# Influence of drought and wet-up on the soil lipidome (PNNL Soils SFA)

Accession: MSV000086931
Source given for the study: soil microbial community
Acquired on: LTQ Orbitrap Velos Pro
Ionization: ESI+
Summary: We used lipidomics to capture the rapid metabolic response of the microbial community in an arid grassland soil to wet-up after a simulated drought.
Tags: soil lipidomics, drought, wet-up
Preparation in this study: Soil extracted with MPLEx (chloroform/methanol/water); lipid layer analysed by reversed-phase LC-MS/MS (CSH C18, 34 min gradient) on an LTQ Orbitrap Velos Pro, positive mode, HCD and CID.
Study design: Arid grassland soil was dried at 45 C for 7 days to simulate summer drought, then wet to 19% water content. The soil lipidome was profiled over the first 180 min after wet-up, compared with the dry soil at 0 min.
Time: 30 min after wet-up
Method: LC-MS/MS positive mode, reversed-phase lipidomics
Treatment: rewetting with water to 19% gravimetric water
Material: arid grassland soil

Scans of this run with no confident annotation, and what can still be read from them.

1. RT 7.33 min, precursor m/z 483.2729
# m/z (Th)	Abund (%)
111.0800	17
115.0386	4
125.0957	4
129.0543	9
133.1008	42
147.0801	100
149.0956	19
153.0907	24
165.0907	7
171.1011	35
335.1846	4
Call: Fragment formulas: 171.1011 C9H15O3+, 153.0907 C9H13O2+, 149.0956 C10H13O+, 147.0801 C10H11O+, 133.1008 C10H13+, 111.0800 C7H11O+. Tentative composition C29H39O6+.
Ranked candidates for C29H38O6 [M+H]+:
  C=CCC1OC(c2ccc(CCC)cc2)OC2C(C(O)CO)OC(c3ccc(CCC)cc3)OC12, p=11%
  other, p=89%

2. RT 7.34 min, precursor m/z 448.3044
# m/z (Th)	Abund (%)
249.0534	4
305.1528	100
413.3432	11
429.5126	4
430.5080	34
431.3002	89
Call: Tentative composition C26H42NO5+. A better scan would help confirm this. Some main peaks are unassigned, so the spectrum may be mixed.

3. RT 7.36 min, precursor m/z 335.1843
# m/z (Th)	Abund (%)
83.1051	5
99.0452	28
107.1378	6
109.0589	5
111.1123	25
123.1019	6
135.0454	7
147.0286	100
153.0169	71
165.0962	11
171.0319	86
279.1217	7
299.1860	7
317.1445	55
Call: Fragments: 153.0169 C7H5O4+, 147.0286 C5H7O5+. Tentative composition C19H27O5+.

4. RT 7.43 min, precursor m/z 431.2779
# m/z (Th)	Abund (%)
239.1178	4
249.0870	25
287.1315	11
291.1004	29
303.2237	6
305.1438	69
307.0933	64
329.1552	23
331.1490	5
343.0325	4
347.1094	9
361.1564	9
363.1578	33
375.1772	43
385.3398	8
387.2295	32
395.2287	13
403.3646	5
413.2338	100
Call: Composition C26H39O5+; not identified further. A better scan would help confirm this. Some main peaks are unassigned, so the spectrum may be mixed.

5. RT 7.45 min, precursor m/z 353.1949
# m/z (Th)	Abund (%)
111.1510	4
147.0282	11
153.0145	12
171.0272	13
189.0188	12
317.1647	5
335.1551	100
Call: Composition C19H29O6+; not identified further. A better scan would help confirm this. Some main peaks are unassigned, so the spectrum may be mixed.

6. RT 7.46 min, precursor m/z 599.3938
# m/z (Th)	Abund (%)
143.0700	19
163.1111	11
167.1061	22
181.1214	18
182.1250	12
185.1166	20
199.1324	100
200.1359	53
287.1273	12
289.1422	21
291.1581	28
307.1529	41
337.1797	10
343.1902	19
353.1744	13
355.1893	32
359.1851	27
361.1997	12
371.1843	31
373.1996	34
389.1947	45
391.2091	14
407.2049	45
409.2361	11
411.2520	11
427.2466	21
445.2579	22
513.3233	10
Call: Fragment formulas: 407.2049 C22H31O7+, 389.1947 C22H29O6+, 307.1529 C17H23O5+, 199.1324 C11H19O3+. Tentative composition C36H55O7+.

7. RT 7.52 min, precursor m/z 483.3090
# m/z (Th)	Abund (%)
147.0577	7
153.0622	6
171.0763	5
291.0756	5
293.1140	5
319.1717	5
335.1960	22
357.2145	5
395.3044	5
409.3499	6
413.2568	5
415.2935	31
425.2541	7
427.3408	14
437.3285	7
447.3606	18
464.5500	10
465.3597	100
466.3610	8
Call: Composition C30H43O5+; not identified further. A better scan would help confirm this. Some main peaks are unassigned, so the spectrum may be mixed.

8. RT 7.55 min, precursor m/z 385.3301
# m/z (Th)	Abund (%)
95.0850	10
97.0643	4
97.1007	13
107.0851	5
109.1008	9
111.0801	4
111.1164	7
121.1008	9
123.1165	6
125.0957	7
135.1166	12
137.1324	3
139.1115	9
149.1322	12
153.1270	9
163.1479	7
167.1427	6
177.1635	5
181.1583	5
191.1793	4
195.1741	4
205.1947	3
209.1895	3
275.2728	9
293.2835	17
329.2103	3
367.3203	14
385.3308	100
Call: Mass differences fit H2O to 367.3203. Peaks explained: 367.3203 C23H43O3+, 293.2835 C20H37O+, 149.1322 C11H17+, 135.1166 C10H15+, 97.1007 C7H13+, 95.0850 C7H11+. A weak lead: MG 20:1, C23H44O4, [M+H]+.

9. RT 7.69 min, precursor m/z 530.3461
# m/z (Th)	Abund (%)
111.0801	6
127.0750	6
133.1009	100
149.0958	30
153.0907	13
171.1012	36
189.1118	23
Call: Assigned ions: 171.1012 C9H15O3+, 133.1009 C10H13+. C31H48NO6+; most likely C31H44O6 as [M+NH4]+. No structure assigned.

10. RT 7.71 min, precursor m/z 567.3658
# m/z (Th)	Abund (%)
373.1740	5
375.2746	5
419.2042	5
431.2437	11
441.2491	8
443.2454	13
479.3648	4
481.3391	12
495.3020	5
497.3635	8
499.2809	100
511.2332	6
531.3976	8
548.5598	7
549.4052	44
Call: Composition C35H51O6+; not identified further. A better scan would help confirm this. Some main peaks are unassigned, so the spectrum may be mixed.

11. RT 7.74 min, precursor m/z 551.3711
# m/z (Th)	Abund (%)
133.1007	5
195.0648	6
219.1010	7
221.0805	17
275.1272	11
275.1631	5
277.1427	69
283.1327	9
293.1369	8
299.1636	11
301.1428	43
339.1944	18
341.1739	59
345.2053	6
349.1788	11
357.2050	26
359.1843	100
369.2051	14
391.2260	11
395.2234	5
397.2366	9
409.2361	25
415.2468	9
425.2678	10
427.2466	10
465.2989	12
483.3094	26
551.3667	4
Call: Mass differences fit C5H8 to 483.3094. Fragments: 359.1843 C21H27O5+, 341.1739 C21H25O4+, 277.1427 C16H21O4+. C35H51O5+; most likely C35H50O5 as [M+H]+. No structure assigned.

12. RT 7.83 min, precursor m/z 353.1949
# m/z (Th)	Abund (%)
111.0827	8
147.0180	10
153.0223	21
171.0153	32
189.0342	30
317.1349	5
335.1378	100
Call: Composition C19H29O6+; not identified further. A better scan would help confirm this. Some main peaks are unassigned, so the spectrum may be mixed.

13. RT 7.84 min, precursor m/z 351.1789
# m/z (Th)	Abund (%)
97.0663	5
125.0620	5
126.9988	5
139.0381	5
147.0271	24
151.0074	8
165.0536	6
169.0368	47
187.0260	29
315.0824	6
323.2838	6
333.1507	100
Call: Composition C19H27O6+; not identified further. A better scan would help confirm this. Some main peaks are unassigned, so the spectrum may be mixed.

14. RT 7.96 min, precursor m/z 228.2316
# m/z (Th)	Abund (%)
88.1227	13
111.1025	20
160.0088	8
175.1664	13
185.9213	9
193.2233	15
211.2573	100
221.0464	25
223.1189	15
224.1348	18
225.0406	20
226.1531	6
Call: Tentative composition C14H30NO+. A better scan would help confirm this. Some main peaks are unassigned, so the spectrum may be mixed.

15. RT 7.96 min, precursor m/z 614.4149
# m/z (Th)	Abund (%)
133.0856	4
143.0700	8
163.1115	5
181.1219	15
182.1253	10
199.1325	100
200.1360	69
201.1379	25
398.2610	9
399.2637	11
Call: Tentative composition C33H58NO9+. What was isolated is the M+2 isotope of that ion.

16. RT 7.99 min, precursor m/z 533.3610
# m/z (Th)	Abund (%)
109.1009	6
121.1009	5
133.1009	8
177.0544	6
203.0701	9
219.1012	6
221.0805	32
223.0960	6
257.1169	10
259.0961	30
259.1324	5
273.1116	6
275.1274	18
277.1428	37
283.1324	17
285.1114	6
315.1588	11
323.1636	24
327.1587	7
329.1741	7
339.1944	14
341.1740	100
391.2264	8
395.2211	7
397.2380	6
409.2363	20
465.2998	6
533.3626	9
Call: Tentative composition C35H49O4+. Another ion of the same compound would help confirm this.

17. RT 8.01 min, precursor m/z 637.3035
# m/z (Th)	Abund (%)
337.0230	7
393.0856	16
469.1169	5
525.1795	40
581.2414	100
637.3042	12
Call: Mass differences fit C4H8 to 581.2414. Formula candidates: C29H49O15+ 0.80. Top candidate: [M+H]+ of C29H48O15. Assuming C29H49O15+: fragments: 581.2414 C25H41O15+, 525.1795 C21H33O15+, 469.1169 C17H25O15+, 393.0856 C11H21O15+, 337.0230 C7H13O15+. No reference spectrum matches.

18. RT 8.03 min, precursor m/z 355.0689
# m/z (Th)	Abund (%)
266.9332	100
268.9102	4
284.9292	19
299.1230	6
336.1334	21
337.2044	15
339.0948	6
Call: Reads as siloxane background ion. A better scan would help confirm this.

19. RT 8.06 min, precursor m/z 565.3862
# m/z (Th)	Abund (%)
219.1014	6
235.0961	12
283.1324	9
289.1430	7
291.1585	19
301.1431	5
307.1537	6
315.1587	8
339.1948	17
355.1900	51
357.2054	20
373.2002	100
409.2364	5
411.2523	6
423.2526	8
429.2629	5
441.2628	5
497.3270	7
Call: Fragments: 373.2002 C22H29O5+, 357.2054 C22H29O4+, 355.1900 C22H27O4+, 339.1948 C22H27O3+, 291.1585 C17H23O4+, 235.0961 C13H15O4+. Tentative composition C36H53O5+.
